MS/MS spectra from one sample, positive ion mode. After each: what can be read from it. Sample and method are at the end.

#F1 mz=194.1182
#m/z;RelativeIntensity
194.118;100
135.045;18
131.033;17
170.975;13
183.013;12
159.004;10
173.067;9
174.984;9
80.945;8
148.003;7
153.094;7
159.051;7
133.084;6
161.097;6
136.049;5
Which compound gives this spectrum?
Tentative composition C11H16NO2+. This scan alone may not settle the call. RT = 412 s

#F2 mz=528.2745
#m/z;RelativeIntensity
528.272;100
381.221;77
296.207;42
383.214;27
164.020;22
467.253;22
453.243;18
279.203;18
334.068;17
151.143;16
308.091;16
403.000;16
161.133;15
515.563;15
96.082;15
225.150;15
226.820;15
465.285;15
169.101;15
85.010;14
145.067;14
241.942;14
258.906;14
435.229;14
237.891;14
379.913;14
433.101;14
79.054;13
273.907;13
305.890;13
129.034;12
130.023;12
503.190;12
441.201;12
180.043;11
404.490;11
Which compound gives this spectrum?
Mass differences fit C2H5NO2 to 453.243. RT = 407 s

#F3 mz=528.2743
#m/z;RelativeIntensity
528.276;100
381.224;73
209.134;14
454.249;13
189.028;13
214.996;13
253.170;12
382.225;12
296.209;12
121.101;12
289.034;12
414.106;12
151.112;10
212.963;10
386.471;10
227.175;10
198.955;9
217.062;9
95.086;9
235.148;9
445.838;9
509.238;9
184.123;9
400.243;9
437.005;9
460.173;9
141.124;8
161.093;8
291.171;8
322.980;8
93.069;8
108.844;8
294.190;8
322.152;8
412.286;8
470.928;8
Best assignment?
No confident match or formula. RT = 405 s

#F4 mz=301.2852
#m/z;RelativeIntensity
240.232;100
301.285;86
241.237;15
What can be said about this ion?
Likely lauramidopropyl dimethylamine oxide, CCCCCCCCCCCC(=O)NCCC[N+](C)(C)[O-] or a close isomer (C17H36N2O2, [M+H]+). RT = 411 s.
Chance of each structure for C17H36N2O2 [M+H]+: lauramidopropyl dimethylamine oxide, CCCCCCCCCCCC(=O)NCCC[N+](C)(C)[O-] (0.76); none of these (0.24)
Peaks: m/z 240.232 C15H30NO+ loss of C2H7NO; m/z 301.285 C17H37N2O2+ precursor

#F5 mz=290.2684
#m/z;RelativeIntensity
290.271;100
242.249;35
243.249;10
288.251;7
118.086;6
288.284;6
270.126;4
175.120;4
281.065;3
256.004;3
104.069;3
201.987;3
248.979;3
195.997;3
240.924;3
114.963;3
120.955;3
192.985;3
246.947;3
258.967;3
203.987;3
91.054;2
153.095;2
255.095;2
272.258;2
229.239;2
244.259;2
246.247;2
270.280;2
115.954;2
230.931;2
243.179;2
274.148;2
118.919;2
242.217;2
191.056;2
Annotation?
Tentative composition C16H36NO3+. RT = 413 s.
Peaks: m/z 91.054 C7H7+ loss of C9H29NO3; m/z 118.086 C5H12NO2+ loss of C11H24O; m/z 242.249 C15H32NO+ loss of CH4O2; m/z 272.258 C16H34NO2+ loss of H2O; m/z 290.271 C16H36NO3+ precursor

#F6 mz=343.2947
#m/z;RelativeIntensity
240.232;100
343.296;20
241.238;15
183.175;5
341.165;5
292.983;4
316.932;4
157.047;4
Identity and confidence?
Composition C19H39N2O3+; not identified further. This scan alone may not settle the call. RT = 408 s.
Peaks: m/z 183.175 C12H23O+ loss of C7H16N2O2; m/z 240.232 C15H30NO+ loss of C4H9NO2; m/z 343.296 C19H39N2O3+ precursor

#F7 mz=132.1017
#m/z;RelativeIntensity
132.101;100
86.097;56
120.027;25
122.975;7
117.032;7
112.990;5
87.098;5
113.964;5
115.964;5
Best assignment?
Likely formula C6H13NO2 ([M+H]+, ion C6H14NO2+). This scan alone may not settle the call. RT = 401 s.
Chance of each structure for C6H13NO2 [M+H]+: Leucine, CC(C)CC(N)C(=O)O (0.17); Isoleucine, CCC(C)C(N)C(=O)O (0.05); none of these (0.78)
Peaks: m/z 86.097 C5H12N+ loss of CH2O2; m/z 132.101 C6H14NO2+ precursor

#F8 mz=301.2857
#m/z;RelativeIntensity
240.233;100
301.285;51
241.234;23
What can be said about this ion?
Likely formula C17H36N2O2 ([M+H]+, ion C17H37N2O2+). This scan alone may not settle the call. RT = 413 s.
Chance of each structure for C17H36N2O2 [M+H]+: lauramidopropyl dimethylamine oxide, CCCCCCCCCCCC(=O)NCCC[N+](C)(C)[O-] (0.45); none of these (0.55)
Peaks: m/z 240.233 C15H30NO+ loss of C2H7NO; m/z 301.285 C17H37N2O2+ precursor

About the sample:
Organism or sample type: Mus musculus
Acquired on: maXis
Data set: CalTech murine model autism study
